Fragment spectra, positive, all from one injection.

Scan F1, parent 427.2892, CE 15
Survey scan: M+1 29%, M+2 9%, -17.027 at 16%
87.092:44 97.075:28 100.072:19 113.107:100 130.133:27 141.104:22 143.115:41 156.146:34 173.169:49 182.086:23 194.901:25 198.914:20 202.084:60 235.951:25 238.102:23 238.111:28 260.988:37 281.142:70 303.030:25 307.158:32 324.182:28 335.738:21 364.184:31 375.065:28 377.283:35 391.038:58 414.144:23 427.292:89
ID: Unknown. It comes off at 714 s.

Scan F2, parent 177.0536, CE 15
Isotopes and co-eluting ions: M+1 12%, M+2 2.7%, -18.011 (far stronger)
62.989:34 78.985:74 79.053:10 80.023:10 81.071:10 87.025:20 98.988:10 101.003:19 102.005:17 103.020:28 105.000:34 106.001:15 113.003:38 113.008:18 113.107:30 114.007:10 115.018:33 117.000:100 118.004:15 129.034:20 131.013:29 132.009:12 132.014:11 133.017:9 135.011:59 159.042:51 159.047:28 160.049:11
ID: Mass differences fit H2O to 159.042. It comes off at 714 s.

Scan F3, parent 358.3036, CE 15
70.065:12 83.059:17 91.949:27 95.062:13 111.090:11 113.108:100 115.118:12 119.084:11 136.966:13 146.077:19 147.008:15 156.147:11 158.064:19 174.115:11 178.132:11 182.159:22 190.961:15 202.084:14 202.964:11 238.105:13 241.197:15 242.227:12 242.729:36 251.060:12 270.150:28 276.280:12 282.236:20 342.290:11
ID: No annotation. The spectrum may be mixed. It comes off at 715 s.

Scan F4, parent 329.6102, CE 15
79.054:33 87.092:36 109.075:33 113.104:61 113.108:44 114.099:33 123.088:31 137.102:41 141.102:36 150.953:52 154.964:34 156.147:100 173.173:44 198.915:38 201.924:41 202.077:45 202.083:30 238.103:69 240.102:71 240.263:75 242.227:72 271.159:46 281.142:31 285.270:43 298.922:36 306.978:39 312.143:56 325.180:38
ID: Unassigned. The spectrum may be mixed. It comes off at 716 s.

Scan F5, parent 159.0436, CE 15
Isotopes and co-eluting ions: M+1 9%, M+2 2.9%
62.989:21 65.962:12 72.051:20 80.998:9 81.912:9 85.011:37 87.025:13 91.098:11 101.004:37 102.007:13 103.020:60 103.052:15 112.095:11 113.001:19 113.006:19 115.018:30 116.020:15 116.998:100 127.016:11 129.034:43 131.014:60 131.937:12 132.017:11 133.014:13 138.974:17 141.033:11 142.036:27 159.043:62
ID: Mass differences fit H2O to 141.033, CH2O to 129.034, C3H6 to 116.998, C2H6O to 113.001. It comes off at 717 s.

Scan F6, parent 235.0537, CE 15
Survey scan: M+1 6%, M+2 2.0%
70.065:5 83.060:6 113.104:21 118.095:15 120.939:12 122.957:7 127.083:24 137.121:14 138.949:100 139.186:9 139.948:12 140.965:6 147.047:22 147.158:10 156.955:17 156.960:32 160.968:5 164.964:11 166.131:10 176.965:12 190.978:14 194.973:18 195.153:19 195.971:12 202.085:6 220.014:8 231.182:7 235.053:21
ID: No confident match or formula. It comes off at 717 s.

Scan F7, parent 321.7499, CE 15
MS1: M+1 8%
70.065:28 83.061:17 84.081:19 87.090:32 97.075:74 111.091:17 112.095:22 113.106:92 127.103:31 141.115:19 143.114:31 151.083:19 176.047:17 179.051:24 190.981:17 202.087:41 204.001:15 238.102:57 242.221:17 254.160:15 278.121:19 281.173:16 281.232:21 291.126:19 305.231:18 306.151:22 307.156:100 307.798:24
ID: No confident match or formula. It comes off at 717 s.

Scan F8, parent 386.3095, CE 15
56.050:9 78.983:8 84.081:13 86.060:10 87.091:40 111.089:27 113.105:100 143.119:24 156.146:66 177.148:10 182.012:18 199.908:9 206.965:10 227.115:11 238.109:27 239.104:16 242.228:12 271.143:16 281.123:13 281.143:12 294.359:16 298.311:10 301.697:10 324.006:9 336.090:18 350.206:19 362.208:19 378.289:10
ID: No confident match or formula. The spectrum may be mixed. It comes off at 717 s.

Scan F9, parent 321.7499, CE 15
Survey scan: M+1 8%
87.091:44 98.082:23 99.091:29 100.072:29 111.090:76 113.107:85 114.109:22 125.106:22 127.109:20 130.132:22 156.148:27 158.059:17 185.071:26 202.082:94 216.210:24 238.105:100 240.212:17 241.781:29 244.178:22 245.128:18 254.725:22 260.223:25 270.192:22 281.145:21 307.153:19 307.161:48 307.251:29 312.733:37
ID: Mass differences fit HPO3 to 241.781. It comes off at 718 s.

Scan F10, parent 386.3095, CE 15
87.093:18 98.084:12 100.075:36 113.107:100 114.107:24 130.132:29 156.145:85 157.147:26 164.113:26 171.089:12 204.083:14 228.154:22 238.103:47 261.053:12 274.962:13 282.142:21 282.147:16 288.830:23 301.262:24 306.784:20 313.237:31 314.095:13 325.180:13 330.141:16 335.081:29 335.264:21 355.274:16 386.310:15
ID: Unassigned. The spectrum may be mixed. It comes off at 718 s.

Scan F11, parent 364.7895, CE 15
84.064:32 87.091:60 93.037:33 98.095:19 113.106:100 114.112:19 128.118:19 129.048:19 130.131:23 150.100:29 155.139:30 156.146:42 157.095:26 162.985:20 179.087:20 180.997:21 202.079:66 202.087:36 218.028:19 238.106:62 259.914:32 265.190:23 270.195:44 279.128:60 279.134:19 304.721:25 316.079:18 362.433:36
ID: Unassigned. The spectrum may be mixed. It comes off at 719 s.

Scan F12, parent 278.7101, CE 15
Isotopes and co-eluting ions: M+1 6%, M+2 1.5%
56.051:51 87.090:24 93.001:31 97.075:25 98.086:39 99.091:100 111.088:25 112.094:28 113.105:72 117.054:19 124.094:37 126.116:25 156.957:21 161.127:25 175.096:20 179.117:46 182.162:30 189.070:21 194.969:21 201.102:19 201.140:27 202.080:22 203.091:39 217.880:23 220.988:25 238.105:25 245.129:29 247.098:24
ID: No confident match or formula. It comes off at 719 s.

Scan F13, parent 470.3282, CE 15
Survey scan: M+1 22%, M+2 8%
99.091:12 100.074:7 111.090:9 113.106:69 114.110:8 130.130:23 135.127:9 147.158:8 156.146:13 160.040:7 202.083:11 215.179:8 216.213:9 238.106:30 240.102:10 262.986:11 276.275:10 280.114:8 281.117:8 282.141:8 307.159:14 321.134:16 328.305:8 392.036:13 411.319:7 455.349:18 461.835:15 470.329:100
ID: Unassigned. It comes off at 719 s.

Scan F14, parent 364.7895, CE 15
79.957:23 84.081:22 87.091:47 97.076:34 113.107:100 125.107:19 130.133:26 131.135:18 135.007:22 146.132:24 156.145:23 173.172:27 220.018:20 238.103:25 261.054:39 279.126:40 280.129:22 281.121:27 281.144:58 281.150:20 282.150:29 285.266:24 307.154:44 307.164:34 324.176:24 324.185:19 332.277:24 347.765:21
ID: No confident match or formula. The spectrum may be mixed. It comes off at 720 s.

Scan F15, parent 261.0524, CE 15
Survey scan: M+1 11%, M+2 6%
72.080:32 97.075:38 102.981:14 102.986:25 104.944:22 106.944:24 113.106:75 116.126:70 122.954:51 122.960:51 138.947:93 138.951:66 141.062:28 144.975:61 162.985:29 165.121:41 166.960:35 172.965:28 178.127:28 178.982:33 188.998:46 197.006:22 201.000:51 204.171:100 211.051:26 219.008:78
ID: No annotation. It comes off at 720 s.

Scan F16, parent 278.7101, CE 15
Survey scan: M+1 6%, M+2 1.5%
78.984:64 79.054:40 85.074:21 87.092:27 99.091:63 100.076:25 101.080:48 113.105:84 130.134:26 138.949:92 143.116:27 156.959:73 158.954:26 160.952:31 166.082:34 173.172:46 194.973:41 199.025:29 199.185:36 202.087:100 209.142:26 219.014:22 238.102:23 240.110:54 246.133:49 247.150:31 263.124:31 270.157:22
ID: Unassigned. It comes off at 720 s.

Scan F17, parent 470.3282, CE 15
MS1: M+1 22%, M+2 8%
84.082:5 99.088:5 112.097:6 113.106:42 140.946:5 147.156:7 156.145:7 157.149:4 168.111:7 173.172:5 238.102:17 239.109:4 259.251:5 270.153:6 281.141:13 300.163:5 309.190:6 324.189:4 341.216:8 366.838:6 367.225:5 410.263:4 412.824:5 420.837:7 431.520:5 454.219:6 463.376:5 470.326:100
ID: No annotation. It comes off at 720 s.

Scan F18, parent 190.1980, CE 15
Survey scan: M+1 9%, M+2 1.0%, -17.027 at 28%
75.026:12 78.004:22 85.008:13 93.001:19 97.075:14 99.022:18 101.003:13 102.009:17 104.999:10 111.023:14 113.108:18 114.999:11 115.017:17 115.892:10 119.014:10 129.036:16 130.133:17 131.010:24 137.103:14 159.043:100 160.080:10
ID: Not annotated. It comes off at 721 s.

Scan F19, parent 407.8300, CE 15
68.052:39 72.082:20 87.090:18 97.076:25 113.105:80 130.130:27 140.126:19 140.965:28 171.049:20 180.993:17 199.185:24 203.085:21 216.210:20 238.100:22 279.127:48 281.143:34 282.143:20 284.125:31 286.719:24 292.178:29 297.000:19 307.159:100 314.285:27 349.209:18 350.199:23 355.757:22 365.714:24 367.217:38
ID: Unassigned. The spectrum may be mixed. It comes off at 721 s.

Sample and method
Instrument: Waters SYNAPT G2-S
